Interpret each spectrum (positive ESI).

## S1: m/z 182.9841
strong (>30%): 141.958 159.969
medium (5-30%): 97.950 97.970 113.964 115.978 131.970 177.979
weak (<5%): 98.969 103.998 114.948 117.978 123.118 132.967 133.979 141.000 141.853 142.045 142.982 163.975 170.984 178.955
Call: Likely inorganic or metal-containing ion. Confidence 0.80. tR 1.1 min.

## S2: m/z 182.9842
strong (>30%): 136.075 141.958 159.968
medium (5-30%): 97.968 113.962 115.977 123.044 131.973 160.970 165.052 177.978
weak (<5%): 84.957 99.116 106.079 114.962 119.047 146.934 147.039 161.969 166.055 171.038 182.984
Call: Likely inorganic or metal-containing ion. Confidence 0.80. tR 0.6 min.

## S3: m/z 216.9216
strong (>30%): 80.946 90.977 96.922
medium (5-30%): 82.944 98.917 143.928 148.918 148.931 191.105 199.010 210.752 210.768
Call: Likely salt cluster ion: C2O2ClF3Na3+. This scan alone may not settle the call. Confidence 0.95. tR 0.3 min.

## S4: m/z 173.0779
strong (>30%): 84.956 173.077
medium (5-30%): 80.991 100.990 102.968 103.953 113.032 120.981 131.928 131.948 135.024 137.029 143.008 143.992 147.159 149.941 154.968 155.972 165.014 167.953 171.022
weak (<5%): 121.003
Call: Likely inorganic or metal-containing ion. This scan alone may not settle the call. Confidence 0.68. tR 0.5 min.

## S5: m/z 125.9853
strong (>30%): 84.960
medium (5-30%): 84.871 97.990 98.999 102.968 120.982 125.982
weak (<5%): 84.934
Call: Likely calcium adduct ion: CaC3H4NO2+. Confidence 0.89. tR 0.5 min.

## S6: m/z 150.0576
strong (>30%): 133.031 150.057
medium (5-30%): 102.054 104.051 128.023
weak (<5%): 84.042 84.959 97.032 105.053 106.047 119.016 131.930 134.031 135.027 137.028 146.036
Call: Likely Methionine, CSCCC(N)C(=O)O (C5H11NO2S, [M+H]+). Class: Carboxylic acids and derivatives. This scan alone may not settle the call. Confidence 0.80. tR 0.3 min.
Peak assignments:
  150.057 = C5H12NO2S+ (precursor)
  133.031 = C5H9O2S+ (loss of NH3)
  119.016 = C4H7O2S+ (loss of CH5N)
  102.054 = C4H8NO2+ (loss of CH4S)
Chance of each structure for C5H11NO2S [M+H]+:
  0.80 Methionine, CSCCC(N)C(=O)O
  0.20 none of these

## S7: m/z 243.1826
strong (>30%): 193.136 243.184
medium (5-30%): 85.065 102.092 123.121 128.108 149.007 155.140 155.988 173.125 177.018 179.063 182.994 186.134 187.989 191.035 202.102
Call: No annotation. tR 1.8 min.

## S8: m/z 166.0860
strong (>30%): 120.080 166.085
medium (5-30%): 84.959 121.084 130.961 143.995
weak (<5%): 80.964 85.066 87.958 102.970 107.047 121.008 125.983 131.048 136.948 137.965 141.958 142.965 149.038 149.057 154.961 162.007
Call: Likely Phenylalanine, NC(Cc1ccccc1)C(=O)O (C9H11NO2, [M+H]+). Class: Carboxylic acids and derivatives. This scan alone may not settle the call. Confidence 0.84. tR 1.0 min.
Peak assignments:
  166.085 = C9H12NO2+ (precursor)
  120.080 = C8H10N+ phenylalanine immonium
Chance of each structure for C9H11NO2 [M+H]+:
  0.84 Phenylalanine, NC(Cc1ccccc1)C(=O)O
  0.16 none of these

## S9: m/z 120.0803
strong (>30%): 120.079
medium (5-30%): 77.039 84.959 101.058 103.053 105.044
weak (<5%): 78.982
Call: Tentative composition C8H10N+. This scan alone may not settle the call. tR 1.0 min.

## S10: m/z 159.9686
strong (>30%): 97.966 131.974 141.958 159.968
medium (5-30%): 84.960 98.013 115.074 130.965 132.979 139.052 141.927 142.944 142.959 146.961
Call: Tentative composition C4H2NO4S+. This scan alone may not settle the call. tR 1.4 min.

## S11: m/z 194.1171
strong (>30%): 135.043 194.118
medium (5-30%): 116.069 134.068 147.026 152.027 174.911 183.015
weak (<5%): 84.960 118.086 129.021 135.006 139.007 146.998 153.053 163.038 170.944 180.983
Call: Ion C11H16NO2+, likely [M+H]+ of C11H15NO2; structure open. Confidence 0.86. tR 0.3 min.
Peak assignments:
  194.118 = C11H16NO2+ (precursor)
  135.043 = C8H7O2+ (loss of C3H9N)
  118.086 = C5H12NO2+ (loss of C6H4)
  116.069 = C5H10NO2+ (loss of C6H6)

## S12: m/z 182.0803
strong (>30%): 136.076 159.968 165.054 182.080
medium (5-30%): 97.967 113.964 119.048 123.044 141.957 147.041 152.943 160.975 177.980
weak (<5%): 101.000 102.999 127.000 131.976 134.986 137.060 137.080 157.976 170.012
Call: Likely Tyrosine, NC(Cc1ccc(O)cc1)C(=O)O (C9H11NO3, [M+H]+). Class: Carboxylic acids and derivatives. This scan alone may not settle the call. Confidence 0.87. tR 0.4 min.
Peak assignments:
  182.080 = C9H12NO3+ (precursor)
  165.054 = C9H9O3+ (loss of NH3)
  137.060 = C8H9O2+ (loss of CH3NO)
  136.076 = C8H10NO+ tyrosine immonium
  123.044 = C7H7O2+ (loss of C2H5NO)
  119.048 = C8H7O+ (loss of CH5NO2)
Chance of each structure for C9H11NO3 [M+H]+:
  0.87 Tyrosine, NC(Cc1ccc(O)cc1)C(=O)O
  0.13 none of these

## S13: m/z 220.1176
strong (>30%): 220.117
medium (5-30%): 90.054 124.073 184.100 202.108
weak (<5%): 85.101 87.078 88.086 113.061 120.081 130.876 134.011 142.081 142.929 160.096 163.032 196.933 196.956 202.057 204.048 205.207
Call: Likely pantothenic acid, CC(C)(CO)C(O)C(=O)NCCC(=O)O (C9H17NO5, [M+H]+). Class: Organooxygen compounds. This scan alone may not settle the call. Confidence 0.87. tR 1.7 min.
Peak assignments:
  220.117 = C9H18NO5+ (precursor)
  202.108 = C9H16NO4+ (loss of H2O)
  160.096 = C7H14NO3+ (loss of C2H4O2)
  120.081 = C8H10N+
  90.054 = C3H8NO2+
  85.101 = C6H13+
Chance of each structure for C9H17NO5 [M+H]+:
  0.87 pantothenic acid, CC(C)(CO)C(O)C(=O)NCCC(=O)O
  0.13 none of these

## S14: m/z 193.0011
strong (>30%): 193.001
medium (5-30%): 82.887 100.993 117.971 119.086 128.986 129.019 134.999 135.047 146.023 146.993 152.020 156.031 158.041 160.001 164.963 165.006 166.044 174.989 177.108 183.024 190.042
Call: Losses from the precursor: H2O to 174.989, CO to 165.006, CH2O2 + H2O to 128.986. tR 0.4 min.

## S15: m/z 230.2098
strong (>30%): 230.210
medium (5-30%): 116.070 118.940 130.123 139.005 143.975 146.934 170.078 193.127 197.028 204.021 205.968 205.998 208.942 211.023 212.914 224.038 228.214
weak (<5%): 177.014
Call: Tentative composition C13H28NO2+. This scan alone may not settle the call. tR 1.9 min.

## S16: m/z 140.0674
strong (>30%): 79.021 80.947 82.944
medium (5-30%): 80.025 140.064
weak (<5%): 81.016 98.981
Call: Tentative composition C5H11NNaO2+. Another ion of the same compound would help confirm this. Much of the strong signal is not assigned to this ion. tR 0.3 min.

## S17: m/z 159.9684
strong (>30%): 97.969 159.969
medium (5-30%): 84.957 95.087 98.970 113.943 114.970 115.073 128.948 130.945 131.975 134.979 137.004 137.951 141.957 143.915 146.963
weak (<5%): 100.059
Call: Tentative composition C4H2NO4S+. This scan alone may not settle the call. tR 0.9 min.

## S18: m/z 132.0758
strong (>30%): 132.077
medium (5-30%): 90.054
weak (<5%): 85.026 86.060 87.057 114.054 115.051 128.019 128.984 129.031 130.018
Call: Tentatively Creatine, CN(CC(=O)O)C(=N)N (C4H9N3O2, [M+H]+). Class: Carboxylic acids and derivatives. Confidence 0.53. tR 0.3 min.
Peak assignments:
  132.077 = C4H10N3O2+ (precursor)
  115.051 = C4H7N2O2+ (loss of NH3)
  90.054 = C3H8NO2+ (loss of CH2N2)
Chance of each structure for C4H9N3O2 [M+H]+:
  0.53 Creatine, CN(CC(=O)O)C(=N)N
  0.47 none of these

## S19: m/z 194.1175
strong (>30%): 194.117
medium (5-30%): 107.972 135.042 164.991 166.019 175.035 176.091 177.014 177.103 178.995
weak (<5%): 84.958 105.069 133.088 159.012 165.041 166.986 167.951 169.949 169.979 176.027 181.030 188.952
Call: Ion C11H16NO2+, likely [M+H]+ of C11H15NO2; structure open. tR 1.8 min.

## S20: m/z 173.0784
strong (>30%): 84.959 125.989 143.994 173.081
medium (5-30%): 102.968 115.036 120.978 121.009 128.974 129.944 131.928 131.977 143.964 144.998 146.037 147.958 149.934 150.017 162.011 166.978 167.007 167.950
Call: Likely inorganic or metal-containing ion. This scan alone may not settle the call. Confidence 0.76. tR 1.1 min.

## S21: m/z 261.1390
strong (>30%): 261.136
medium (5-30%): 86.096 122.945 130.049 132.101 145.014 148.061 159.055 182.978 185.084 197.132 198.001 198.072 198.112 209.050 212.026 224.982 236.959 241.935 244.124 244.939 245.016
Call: No annotation. tR 1.9 min.

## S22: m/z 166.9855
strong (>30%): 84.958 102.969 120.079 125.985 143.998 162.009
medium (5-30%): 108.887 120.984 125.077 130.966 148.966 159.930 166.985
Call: Likely inorganic or metal-containing ion. Confidence 0.80. tR 1.4 min.

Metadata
Organism or sample type: Mus musculus
MS platform: maXis
Sample metadata: health: autism spectrum disorder model
Data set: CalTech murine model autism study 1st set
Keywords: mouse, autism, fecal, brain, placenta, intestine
